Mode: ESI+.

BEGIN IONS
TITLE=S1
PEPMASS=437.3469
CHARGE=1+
57.070 81 C4H9+
69.070 12 C5H9+
71.086 89 C5H11+
81.070 14 C6H9+
83.086 41 C6H11+
85.101 100 C6H13+
89.060 91 C4H9O2+
93.070 10 C7H9+
95.085 12 C7H11+
97.101 12 C7H13+
99.117 8 C7H15+
107.085 15 C8H11+
109.101 11 C8H13+
121.101 12 C9H13+
133.086 58 C6H13O3+
145.101 8 C11H13+
177.112 10 C8H17O4+
239.148 11 C10H23O6+ (loss of C13H26O)
END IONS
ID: [M+H]+ of C23H48O7; a weak lead is CCCCCCCCCCCOCCOCCOCCOCCOCCOCCO or something close to it. Class: Organooxygen compounds. This scan alone may not settle the call. Estimated probability 0.53. Retention 6.4 min.
Possible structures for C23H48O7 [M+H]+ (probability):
  53% CCCCCCCCCCCOCCOCCOCCOCCOCCOCCO
  47% not listed

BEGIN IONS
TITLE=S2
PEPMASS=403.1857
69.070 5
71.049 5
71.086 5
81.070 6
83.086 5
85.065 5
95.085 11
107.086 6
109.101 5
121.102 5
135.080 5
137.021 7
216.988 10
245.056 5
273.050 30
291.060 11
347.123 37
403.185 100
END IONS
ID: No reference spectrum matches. Ranked ion formulas (unconfirmed): C21H27N2O6+ (score 0.55, explains 89%). If right, neutral C21H26N2O6, [M+H]+. If C21H27N2O6+: fragment formulas: 347.123 C17H19N2O6+, 291.060 C13H11N2O6+, 273.050 C13H9N2O5+, 245.056 C12H9N2O4+, 135.080 C9H11O+, 121.102 C9H13+, 109.101 C8H13+, 107.086 C8H11+, 95.085 C7H11+, 85.065 C5H9O+, 83.086 C6H11+, 81.070 C6H9+, 71.086 C5H11+, 71.049 C4H7O+, 69.070 C5H9+. Mass differences fit C4H8 to 347.123. Retention 6.3 min.

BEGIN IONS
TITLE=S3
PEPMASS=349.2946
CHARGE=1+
55.055 7 C4H7+
57.070 94 C4H9+
69.070 8 C5H9+
71.086 100 C5H11+
81.070 8 C6H9+
83.086 43 C6H11+
85.101 100 C6H13+
89.060 67
95.085 4
97.101 12 C7H13+
99.117 5 C7H15+
107.070 4 C4H11O3+
133.086 35
151.097 10 C6H15O4+ (loss of C13H26O)
177.111 3
195.123 12 C8H19O5+ (loss of C11H22)
END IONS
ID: [M+H]+ of C19H40O5; probably 2-[2-[2-(2-undecoxyethoxy)ethoxy]ethoxy]ethanol, CCCCCCCCCCCOCCOCCOCCOCCO or a near isomer. Class: Organooxygen compounds. Estimated probability 0.70. Retention 6.4 min.
Possible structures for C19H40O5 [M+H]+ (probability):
  70% 2-[2-[2-(2-undecoxyethoxy)ethoxy]ethoxy]ethanol, CCCCCCCCCCCOCCOCCOCCOCCO
  30% not listed

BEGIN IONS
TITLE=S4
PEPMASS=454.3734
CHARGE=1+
57.070 63 C4H9+
69.070 11 C5H9+
71.086 74 C5H11+
81.070 12 C6H9+
83.086 47 C6H11+
85.101 82 C6H13+
89.060 100 C4H9O2+
93.070 7 C7H9+
95.085 5 C7H11+
97.101 11 C7H13+
107.085 7 C8H11+
109.101 7 C8H13+
133.086 87 C6H13O3+
177.112 16 C8H17O4+
189.165 4
239.149 11 C10H23O6+
283.175 8 C12H27O7+ (loss of C11H25N)
437.345 11
END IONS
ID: [M+NH4]+ of C23H48O7; a weak lead is CCCCCCCCCCCOCCOCCOCCOCCOCCOCCO or something close to it. Class: Organooxygen compounds. Estimated probability 0.64. Retention 6.3 min.
Possible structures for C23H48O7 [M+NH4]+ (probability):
  64% CCCCCCCCCCCOCCOCCOCCOCCOCCOCCO
  36% not listed

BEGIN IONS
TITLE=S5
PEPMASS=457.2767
55.055 7 C4H7+
57.070 12 C4H9+
69.070 10 C5H9+
71.086 15 C5H11+
81.070 10 C6H9+
83.086 7 C6H11+
95.085 14 C7H11+
97.101 12 C7H13+
107.086 11 C8H11+
109.101 8 C8H13+
119.086 6 C9H11+
125.096 7 C8H13O+
133.101 6 C10H13+
145.101 8 C11H13+
163.112 7 C11H15O+
223.132 10 C13H19O3+
439.322 7
457.276 100 C22H42NaO8+ precursor
END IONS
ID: Tentatively Bis[2-(2-butoxyethoxy)ethyl] hexandioate, CCCCOCCOCCOC(=O)CCCCC(=O)OCCOCCOCCCC (C22H42O8, [M+Na]+). Another ion of the same compound would help confirm this. Estimated probability 0.58. Retention 6.5 min.

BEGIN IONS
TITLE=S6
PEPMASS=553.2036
57.070 4 C4H9+
79.055 3 C6H7+
82.065 3
83.085 4 C6H11+
89.060 5 C4H9O2+
107.085 6 C8H11+
133.086 4 C6H13O3+
227.129 3
233.077 6
330.659 3
333.095 26 C15H18NaO7+
431.164 17
553.203 100 C28H34NaO10+ precursor
END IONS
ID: Ion C28H34NaO10+, likely [M+Na]+ of C28H34O10; structure open. This scan alone may not settle the call. Estimated probability 0.75. Retention 6.6 min.

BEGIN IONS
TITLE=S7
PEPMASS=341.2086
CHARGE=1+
55.055 5 C4H7+
57.070 5 C4H9+
62.982 11
69.070 8 C5H9+
71.086 3 C5H11+
81.070 5 C6H9+
83.086 9 C6H11+
95.086 8 C7H11+
97.101 8 C7H13+
107.086 3 C8H11+
109.101 5 C8H13+
111.117 3 C8H15+
119.085 3 C9H11+
133.101 3 C10H13+
135.116 3 C10H15+
305.283 3
323.196 16
341.207 100 C20H30NaO3+ precursor
END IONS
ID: Ion C20H30NaO3+, likely [M+Na]+ of C20H30O3; structure open. Estimated probability 0.76. Retention 6.3 min.

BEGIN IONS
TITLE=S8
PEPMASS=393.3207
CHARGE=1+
55.055 6 C4H7+
57.070 82 C4H9+
69.070 9 C5H9+
71.086 94 C5H11+
81.070 8 C6H9+
83.086 43 C6H11+
85.101 100 C6H13+
89.060 79
95.085 5 C7H11+
97.101 11 C7H13+
99.117 8 C7H15+
133.086 30
141.164 4
157.100 5 C12H13+
177.112 11
195.122 12 C8H19O5+ (loss of C13H26O)
239.148 5 C10H23O6+ (loss of C11H22)
333.183 3
END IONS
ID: [M+H]+ of C21H44O6; a weak lead is 2-[2-[2-[2-(2-undecoxyethoxy)ethoxy]ethoxy]ethoxy]ethanol, CCCCCCCCCCCOCCOCCOCCOCCOCCO or something close to it. Class: Organooxygen compounds. Estimated probability 0.69. Retention 6.4 min.
Possible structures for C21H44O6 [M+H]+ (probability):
  69% 2-[2-[2-[2-(2-undecoxyethoxy)ethoxy]ethoxy]ethoxy]ethanol, CCCCCCCCCCCOCCOCCOCCOCCOCCO
  31% not listed

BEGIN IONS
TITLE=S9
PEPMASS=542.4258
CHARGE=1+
57.070 46 C4H9+
69.070 6 C5H9+
71.086 54 C5H11+
83.086 24 C6H11+
85.101 57 C6H13+
87.044 6 C4H7O2+
89.060 100 C4H9O2+
97.101 7 C7H13+
99.117 10 C7H15+
107.070 4
117.091 4 C6H13O2+
131.070 4
133.086 70 C6H13O3+
177.112 22 C8H17O4+
221.138 4
243.232 4 C15H31O2+
327.201 13 C14H31O8+
525.400 4
END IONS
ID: [M+NH4]+ of C27H56O9; a weak lead is CCCCCCCCCCCOCCOCCOCCOCCOCCOCCOCCOCCO or something close to it. Class: Organooxygen compounds. Estimated probability 0.60. Retention 6.4 min.
Possible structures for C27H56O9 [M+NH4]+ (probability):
  60% CCCCCCCCCCCOCCOCCOCCOCCOCCOCCOCCOCCO
  40% not listed

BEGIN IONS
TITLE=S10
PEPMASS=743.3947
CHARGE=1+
55.055 18 C4H7+
57.070 20 C4H9+
67.054 13 C5H7+
69.070 10 C5H9+
71.086 22 C5H11+
81.070 15 C6H9+
83.086 24 C6H11+
85.101 14 C6H13+
95.086 24 C7H11+
97.101 63 C7H13+
107.085 15 C8H11+
109.101 8 C8H13+
125.096 65 C8H13O+
189.112 39 C9H17O4+
227.127 13 C12H19O4+
239.237 7 C16H31O+
313.274 8 C19H37O3+
483.367 100 C28H51O6+
END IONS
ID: A weak lead: PI 25:1;O2, C34H63O15P, [M+H]+. Estimated probability 0.64. Retention 6.5 min.

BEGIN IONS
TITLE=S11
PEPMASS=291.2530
57.070 42 C4H9+
67.054 13 C5H7+
71.086 34 C5H11+
81.070 20 C6H9+
85.101 33 C6H13+
89.060 100
93.070 22 C7H9+ (loss of C9H26O4)
95.086 15 C7H11+ (loss of C9H24O4)
107.086 14 C8H11+ (loss of C8H24O4)
109.101 14 C8H13+ (loss of C8H22O4)
121.101 10 C9H13+ (loss of C7H22O4)
133.086 12
151.096 18 C6H15O4+ (loss of C10H20)
165.091 31
179.107 12
193.122 11
245.190 13
273.185 9
END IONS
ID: [M+H]+ of C16H34O4; a weak lead is 2-[2-(2-decoxyethoxy)ethoxy]ethanol, CCCCCCCCCCOCCOCCOCCO or something close to it. Class: Organooxygen compounds. Estimated probability 0.51. Retention 6.3 min.
Possible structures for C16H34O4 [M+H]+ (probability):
  43% 2-[2-(2-decoxyethoxy)ethoxy]ethanol, CCCCCCCCCCOCCOCCOCCO
  57% not listed

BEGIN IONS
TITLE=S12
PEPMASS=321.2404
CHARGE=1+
67.055 7 C5H7+
69.070 5 C5H9+
71.086 4 C5H11+
81.070 17 C6H9+
83.086 4 C6H11+
93.070 5 C7H9+
95.086 14 C7H11+
107.085 5 C8H11+
109.064 4 C7H9O+
109.101 8 C8H13+
119.086 4 C9H11+
121.101 7 C9H13+
123.117 5 C9H15+ (loss of C9H19NaO3)
133.102 4 C10H13+ (loss of C8H21NaO3)
135.117 3 C10H15+ (loss of C8H19NaO3)
151.112 5 C10H15O+ (loss of C8H19NaO2)
303.229 7 C18H32NaO2+ (loss of H2O)
321.240 100 C18H34NaO3+ precursor
END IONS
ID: Ion formula probably C18H34NaO3+. Estimated probability 0.55. Retention 6.5 min.

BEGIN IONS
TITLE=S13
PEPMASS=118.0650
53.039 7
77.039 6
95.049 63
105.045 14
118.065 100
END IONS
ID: Ion formula probably C8H8N+. Retention 6.5 min.

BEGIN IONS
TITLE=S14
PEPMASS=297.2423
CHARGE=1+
57.070 44 C4H9+
67.055 60 C5H7+
69.070 81 C5H9+
71.086 35 C5H11+
79.054 27 C6H7+
81.070 94 C6H9+
83.086 49 C6H11+
93.070 50 C7H9+
95.086 100 C7H11+
97.101 53 C7H13+
107.085 53 C8H11+ (loss of C10H22O3)
109.101 63 C8H13+ (loss of C10H20O3)
113.059 31 C6H9O2+ (loss of C12H24O)
121.101 59 C9H13+ (loss of C9H20O3)
125.096 46 C8H13O+ (loss of C10H20O2)
135.117 46 C10H15+ (loss of C8H18O3)
183.137 36 C11H19O2+ (loss of C7H14O)
279.232 84 C18H31O2+ (loss of H2O)
END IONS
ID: Probably FA 18:2;O, C18H32O3, as [M+H]+. Estimated probability 0.81. Retention 6.4 min.

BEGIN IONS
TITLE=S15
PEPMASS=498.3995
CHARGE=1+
55.055 6 C4H7+
57.070 61 C4H9+
69.070 5 C5H9+
71.086 65 C5H11+
73.065 3
81.070 6 C6H9+
83.086 38 C6H11+
85.101 73 C6H13+
87.044 5 C4H7O2+
89.060 100 C4H9O2+
97.101 11 C7H13+
99.117 6 C7H15+
133.086 59 C6H13O3+
177.112 26 C8H17O4+
199.206 4
283.175 18 C12H27O7+
327.202 4 C14H31O8+ (loss of C11H25N)
481.373 7 C25H53O8+ (loss of NH3)
END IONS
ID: [M+NH4]+ of C25H52O8; a weak lead is CCCCCCCCCCCOCCOCCOCCOCCOCCOCCOCCO or something close to it. Class: Organooxygen compounds. Estimated probability 0.52. Retention 6.4 min.
Possible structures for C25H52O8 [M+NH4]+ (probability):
  30% CCCCCCCCCCOCC(C)OCCOCCOCCOCCOCCOCCO
  12% CCCCCCCCCCCOCCOCCOCCOCCOCCOCCOCCO
  58% not listed

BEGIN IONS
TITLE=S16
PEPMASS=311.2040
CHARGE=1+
55.055 24 C4H7+
67.055 34 C5H7+
69.070 27 C5H9+
79.054 23 C6H7+
81.070 46 C6H9+
83.086 32 C6H11+
93.070 36 C7H9+
95.085 34 C7H11+
97.011 29 C5H5S+
97.101 21 C7H13+
107.085 28 C8H11+
109.101 22 C8H13+
111.026 20 C6H7S+
121.101 20 C9H13+ (loss of C9H18O2S)
135.117 23 C10H15+ (loss of C8H16O2S)
155.089 33 C9H15S+ (loss of C9H16O2)
293.192 73
311.204 100 C18H31O2S+ precursor
END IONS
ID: Ion formula probably C18H31O2S+. Estimated probability 0.61. Retention 6.2 min.

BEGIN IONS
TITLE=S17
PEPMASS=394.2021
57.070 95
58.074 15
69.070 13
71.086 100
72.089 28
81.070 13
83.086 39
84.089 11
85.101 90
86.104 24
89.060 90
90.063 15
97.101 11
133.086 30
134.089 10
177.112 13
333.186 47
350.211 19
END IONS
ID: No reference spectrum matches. No formula scored well. Low-mass fragments fit 133.086 C6H13O3+, 97.101 C7H13+, 89.060 C4H9O2+, 85.101 C6H13+, 83.086 C6H11+, 81.070 C6H9+, 71.086 C5H11+, 69.070 C5H9+, 57.070 C4H9+. Retention 6.5 min.

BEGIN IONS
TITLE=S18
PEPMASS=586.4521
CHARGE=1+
57.070 42 C4H9+
71.086 41 C5H11+
73.065 5 C4H9O+
83.085 8 C6H11+
85.101 43 C6H13+
87.044 8 C4H7O2+
89.060 100 C4H9O2+
97.101 6 C7H13+
99.117 5 C7H15+
117.091 5 C6H13O2+
133.086 55 C6H13O3+
155.179 4 C11H23+
177.112 16 C8H17O4+
221.137 3
243.232 3
END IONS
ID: [M+NH4]+ of C29H60O10; a weak lead is CCCCCCCCCCCOCCOCCOCCOCCOCCOCCOCCOCCOCCO or something close to it. Class: Organooxygen compounds. Estimated probability 0.61. Retention 6.4 min.
Possible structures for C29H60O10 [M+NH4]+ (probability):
  61% CCCCCCCCCCCOCCOCCOCCOCCOCCOCCOCCOCCOCCO
  39% not listed

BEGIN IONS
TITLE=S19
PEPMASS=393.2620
55.055 4 C4H7+
57.070 80 C4H9+
69.070 5 C5H9+
71.086 87 C5H11+
81.070 5 C6H9+
83.086 31 C6H11+
85.101 100 C6H13+
89.060 92
97.101 10 C7H13+
99.044 3
99.117 9 C7H15+
107.070 4
133.086 36
177.112 11
195.122 12 C8H19O5+ (loss of C13H19Na)
239.148 6
393.261 52 C21H38NaO5+ precursor
END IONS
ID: Ion C21H38NaO5+, likely [M+Na]+ of C21H38O5; structure open. Estimated probability 0.75. Retention 6.5 min.

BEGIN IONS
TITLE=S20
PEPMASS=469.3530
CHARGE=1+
55.055 19 C4H7+
57.070 32 C4H9+
69.070 19 C5H9+
71.086 33 C5H11+
81.070 28 C6H9+
83.086 100 C6H11+
85.101 14 C6H13+
95.085 34 C7H11+
97.101 22 C7H13+
99.080 14 C6H11O+
107.085 14 C8H11+
109.101 28 C8H13+
111.080 42 C7H11O+
123.117 14 C9H15+
125.096 12 C8H13O+
157.086 16 C8H13O3+
175.096 45 C8H15O4+
469.349 34 C27H49O6+ precursor
END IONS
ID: Ion formula probably C27H49O6+. Estimated probability 0.88. Retention 6.4 min.

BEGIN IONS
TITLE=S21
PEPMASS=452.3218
55.055 8 C4H7+
57.070 16 C4H9+ (piece *CCCC)
73.065 5 C4H9O+ (piece *OCCCC)
83.086 5 C6H11+
89.060 94 C4H9O2+
101.096 14 C6H13O+ (piece *CCOCCCC)
107.070 25 C4H11O3+
111.044 16 C6H7O2+
145.122 68 C8H17O2+ (piece *CCOCCOCCCC)
155.070 94 C8H11O3+
157.086 17 C8H13O3+
163.133 100 C8H19O3+ (piece *OCCOCCOCCCC)
173.081 17 C8H13O4+
217.107 29 C10H17O5+
255.159 17
261.133 7
273.169 10
317.196 39
END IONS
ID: Likely Bis[2-(2-butoxyethoxy)ethyl] hexandioate, CCCCOCCOCCOC(=O)CCCCC(=O)OCCOCCOCCCC (C22H42O8, [M+NH4]+). Estimated probability 0.71. Retention 6.4 min.
Possible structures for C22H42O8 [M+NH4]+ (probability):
  71% Bis[2-(2-butoxyethoxy)ethyl] hexandioate, CCCCOCCOCCOC(=O)CCCCC(=O)OCCOCCOCCCC
  3% bis[2-(2-butoxyethoxy)ethyl] 2-propylpropanedioate, CCCCOCCOCCOC(=O)C(CCC)C(=O)OCCOCCOCCCC
  26% not listed

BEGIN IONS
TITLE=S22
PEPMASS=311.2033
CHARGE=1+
55.055 27 C4H7+
57.070 23 C4H9+
67.055 28 C5H7+
69.070 28 C5H9+
71.086 20 C5H11+
79.054 24 C6H7+
81.070 58 C6H9+
83.086 38 C6H11+
93.070 41 C7H9+
95.085 43 C7H11+
97.010 28 C5H5S+
107.085 30 C8H11+
109.101 31 C8H13+
121.101 23 C9H13+ (loss of C9H18O2S)
135.117 27 C10H15+ (loss of C8H16O2S)
155.089 31 C9H15S+ (loss of C9H16O2)
293.192 68
311.203 100 C18H31O2S+ precursor
END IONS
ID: Ion formula probably C18H31O2S+. Estimated probability 0.61. Retention 6.6 min.

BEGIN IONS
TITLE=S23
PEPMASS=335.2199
57.070 27 C4H9+
71.086 31 C5H11+
81.070 3
83.086 5 C6H11+
85.101 28 C6H13+
89.060 93
95.086 3
107.070 7 C4H11O3+
133.086 34
149.060 11 C9H9O2+ (loss of C9H23NaO2)
151.096 6 C6H15O4+ (loss of C12H17Na)
177.113 6
195.123 25
335.219 100 C18H32NaO4+ precursor
END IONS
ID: Ion formula probably C18H32NaO4+. Estimated probability 0.51. Retention 6.2 min.

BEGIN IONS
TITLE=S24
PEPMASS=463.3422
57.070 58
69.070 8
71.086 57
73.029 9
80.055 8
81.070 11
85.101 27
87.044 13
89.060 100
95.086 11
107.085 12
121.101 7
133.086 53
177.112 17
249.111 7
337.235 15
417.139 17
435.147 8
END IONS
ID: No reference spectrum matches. No formula scored well. Low-mass fragments fit 133.086 C6H13O3+, 121.101 C9H13+, 107.085 C8H11+, 95.086 C7H11+, 89.060 C4H9O2+, 87.044 C4H7O2+, 85.101 C6H13+, 81.070 C6H9+, 73.029 C3H5O2+, 71.086 C5H11+, 69.070 C5H9+, 57.070 C4H9+. Retention 6.5 min.

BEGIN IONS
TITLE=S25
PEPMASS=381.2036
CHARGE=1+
57.070 3
134.984 5 C3H4O4P+
152.995 30 C3H6O5P+
162.979 21 C4H4O5P+
167.010 51 C4H8O5P+
180.990 100 C4H6O6P+
195.005 49 C5H8O6P+ (loss of C12H26O)
199.000 4
213.016 5 C5H10O7P+ (loss of C12H24)
237.052 11 C8H14O6P+ (loss of C9H20O)
269.078 13 C9H18O7P+ (loss of C8H16)
END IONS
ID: Ion formula probably C17H34O7P+. Estimated probability 0.51. Retention 6.3 min.

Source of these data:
Source given for the study: environmental samples
Acquired on: Q Exactive
Method: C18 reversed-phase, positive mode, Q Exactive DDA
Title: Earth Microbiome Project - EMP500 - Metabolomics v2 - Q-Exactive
